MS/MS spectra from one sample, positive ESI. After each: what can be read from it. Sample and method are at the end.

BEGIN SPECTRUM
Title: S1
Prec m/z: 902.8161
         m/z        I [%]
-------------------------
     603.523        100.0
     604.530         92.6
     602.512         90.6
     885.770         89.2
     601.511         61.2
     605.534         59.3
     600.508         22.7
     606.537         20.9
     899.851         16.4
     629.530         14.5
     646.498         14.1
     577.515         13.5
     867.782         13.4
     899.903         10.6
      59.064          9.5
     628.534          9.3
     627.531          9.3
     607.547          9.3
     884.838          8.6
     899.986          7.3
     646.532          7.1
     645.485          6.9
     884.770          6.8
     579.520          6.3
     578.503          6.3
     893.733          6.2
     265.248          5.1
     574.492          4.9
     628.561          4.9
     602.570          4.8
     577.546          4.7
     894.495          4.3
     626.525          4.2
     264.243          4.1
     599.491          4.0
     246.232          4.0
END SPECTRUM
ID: Ion formula probably C57H108NO6+. The call may need more than this one scan. Retention 10.3 min.
Annotated peaks: 867.782: C57H103O5+ (loss of H2O + NH3); 604.530: C38H70NO4+; 603.523: C38H69NO4+•; 602.570: C36H76NO5+; 602.512: C38H68NO4+; 601.511: C38H67NO4+•

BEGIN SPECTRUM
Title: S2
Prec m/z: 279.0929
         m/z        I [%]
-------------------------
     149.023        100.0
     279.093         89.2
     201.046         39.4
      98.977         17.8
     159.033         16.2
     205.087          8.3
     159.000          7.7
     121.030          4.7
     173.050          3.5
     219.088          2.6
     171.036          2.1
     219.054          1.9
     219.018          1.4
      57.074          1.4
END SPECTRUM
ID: Composition C18H16OP+; not identified further. Some main peaks are unassigned, so the spectrum may be mixed. Retention 12.2 min.

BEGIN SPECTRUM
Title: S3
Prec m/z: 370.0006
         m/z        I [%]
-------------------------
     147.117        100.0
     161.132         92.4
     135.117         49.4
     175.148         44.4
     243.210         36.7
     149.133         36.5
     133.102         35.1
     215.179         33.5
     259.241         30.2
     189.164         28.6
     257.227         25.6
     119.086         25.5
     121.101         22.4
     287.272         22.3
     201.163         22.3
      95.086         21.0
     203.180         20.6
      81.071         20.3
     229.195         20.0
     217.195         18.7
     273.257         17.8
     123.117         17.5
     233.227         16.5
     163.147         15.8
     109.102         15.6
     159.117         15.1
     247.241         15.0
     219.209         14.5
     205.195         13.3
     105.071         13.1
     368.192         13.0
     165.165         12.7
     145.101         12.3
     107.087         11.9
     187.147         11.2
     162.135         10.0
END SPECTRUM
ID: Small ions: 165.165 C12H21+, 161.132 C12H17+, 159.117 C12H15+, 149.133 C11H17+, 147.117 C11H15+, 145.101 C11H13+, 135.117 C10H15+, 133.102 C10H13+, 123.117 C9H15+, 121.101 C9H13+, 119.086 C9H11+, 109.102 C8H13+, 95.086 C7H11+. No confident formula. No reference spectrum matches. Retention 10.9 min.

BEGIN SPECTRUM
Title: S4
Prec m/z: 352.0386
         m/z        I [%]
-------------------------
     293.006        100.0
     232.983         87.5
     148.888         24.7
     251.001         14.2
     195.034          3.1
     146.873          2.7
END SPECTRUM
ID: Ranked ion formulas (unconfirmed): C16H15ClNO4S+ (score 0.08, explains 79%). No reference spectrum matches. Retention 14.0 min.

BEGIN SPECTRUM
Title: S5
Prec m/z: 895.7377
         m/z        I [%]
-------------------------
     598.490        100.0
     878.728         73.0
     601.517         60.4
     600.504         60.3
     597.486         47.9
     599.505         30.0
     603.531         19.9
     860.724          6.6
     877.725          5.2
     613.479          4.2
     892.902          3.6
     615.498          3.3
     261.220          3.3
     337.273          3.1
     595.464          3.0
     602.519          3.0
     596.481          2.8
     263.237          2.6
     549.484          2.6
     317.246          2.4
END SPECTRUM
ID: Ion formula probably C57H99O7+. This ion alone may not settle the call. Retention 9.8 min.

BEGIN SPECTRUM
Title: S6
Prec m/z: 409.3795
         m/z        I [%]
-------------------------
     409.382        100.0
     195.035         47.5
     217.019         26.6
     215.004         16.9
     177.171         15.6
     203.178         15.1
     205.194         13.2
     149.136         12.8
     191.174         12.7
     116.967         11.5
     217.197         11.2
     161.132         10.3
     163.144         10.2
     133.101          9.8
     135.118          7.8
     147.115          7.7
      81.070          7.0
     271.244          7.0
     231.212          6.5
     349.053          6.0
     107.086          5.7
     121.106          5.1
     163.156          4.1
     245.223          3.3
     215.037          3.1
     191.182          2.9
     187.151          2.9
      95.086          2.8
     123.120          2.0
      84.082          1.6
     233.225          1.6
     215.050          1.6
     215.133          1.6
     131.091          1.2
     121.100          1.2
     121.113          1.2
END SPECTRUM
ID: Ion formula probably C30H49+. A better scan would help confirm this. Retention 11.0 min.

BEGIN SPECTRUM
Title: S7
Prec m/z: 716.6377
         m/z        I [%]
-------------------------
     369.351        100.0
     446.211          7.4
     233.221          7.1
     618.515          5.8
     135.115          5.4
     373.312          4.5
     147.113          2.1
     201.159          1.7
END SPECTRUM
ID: A weak lead: CE 22:5, C49H78O2, [M+NH4]+. A better scan would help confirm this. Retention 10.7 min.
Annotated peaks: 373.312: C25H41O2+; 369.351: C27H45+

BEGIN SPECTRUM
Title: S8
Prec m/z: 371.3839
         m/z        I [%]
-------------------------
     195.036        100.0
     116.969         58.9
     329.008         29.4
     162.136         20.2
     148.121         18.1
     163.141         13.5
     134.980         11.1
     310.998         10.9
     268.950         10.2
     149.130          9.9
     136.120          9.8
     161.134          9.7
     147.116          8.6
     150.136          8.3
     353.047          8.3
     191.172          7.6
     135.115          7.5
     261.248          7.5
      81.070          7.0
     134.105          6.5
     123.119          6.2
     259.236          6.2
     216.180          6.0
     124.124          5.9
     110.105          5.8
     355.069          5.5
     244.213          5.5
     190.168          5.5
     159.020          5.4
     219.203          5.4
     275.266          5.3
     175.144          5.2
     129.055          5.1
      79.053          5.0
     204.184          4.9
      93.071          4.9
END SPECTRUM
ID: Small ions: 161.134 C12H17+, 81.070 C6H9+. No confident formula. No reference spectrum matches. Retention 10.5 min.

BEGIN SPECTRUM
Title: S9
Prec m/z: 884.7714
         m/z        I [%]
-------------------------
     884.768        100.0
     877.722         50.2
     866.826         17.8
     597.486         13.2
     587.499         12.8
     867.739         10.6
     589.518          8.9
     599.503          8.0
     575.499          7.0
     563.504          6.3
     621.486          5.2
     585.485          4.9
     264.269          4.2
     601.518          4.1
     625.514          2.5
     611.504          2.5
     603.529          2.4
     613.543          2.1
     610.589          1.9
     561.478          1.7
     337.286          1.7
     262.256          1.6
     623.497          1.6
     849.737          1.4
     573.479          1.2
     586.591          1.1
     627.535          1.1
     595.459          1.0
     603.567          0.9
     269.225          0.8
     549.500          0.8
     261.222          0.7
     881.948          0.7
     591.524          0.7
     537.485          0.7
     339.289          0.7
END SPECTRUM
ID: Composition C56H102NO6+; not identified further. A better scan would help confirm this. Retention 10.2 min.

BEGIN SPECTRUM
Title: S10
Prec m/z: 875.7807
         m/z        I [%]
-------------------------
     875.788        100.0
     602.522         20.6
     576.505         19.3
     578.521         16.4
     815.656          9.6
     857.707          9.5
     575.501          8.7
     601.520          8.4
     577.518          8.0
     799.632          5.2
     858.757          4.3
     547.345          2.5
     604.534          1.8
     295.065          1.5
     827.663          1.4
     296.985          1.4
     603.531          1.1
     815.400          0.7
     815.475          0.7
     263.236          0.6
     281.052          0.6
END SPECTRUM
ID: Ion formula probably C54H103N2O6+. This ion alone may not settle the call. Retention 12.3 min.

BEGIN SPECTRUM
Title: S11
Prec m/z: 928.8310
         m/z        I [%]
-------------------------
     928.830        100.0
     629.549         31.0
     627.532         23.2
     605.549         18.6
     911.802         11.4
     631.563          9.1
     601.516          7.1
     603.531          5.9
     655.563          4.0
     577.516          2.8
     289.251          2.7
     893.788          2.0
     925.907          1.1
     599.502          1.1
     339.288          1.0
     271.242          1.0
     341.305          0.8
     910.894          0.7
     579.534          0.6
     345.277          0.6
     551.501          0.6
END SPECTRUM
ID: Composition C59H110NO6+; not identified further. A better scan would help confirm this. Retention 10.7 min.

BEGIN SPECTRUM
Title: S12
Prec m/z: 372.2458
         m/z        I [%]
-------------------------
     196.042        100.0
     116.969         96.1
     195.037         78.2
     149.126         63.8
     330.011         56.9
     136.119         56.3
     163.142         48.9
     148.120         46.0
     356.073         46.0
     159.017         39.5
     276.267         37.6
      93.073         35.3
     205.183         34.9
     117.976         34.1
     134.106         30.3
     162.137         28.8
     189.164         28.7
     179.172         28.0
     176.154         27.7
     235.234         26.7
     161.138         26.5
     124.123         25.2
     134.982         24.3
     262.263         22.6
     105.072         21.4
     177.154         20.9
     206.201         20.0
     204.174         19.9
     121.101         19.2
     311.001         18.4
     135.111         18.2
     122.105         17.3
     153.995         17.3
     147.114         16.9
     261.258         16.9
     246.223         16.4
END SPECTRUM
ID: Small ions: 121.101 C9H13+. No confident formula. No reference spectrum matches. Retention 10.9 min.

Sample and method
Species: Homo sapiens
Study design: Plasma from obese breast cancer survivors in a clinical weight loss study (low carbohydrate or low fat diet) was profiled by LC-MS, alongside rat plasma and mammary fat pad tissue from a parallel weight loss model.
Material: plasma
Method: QTOF positive mode
Data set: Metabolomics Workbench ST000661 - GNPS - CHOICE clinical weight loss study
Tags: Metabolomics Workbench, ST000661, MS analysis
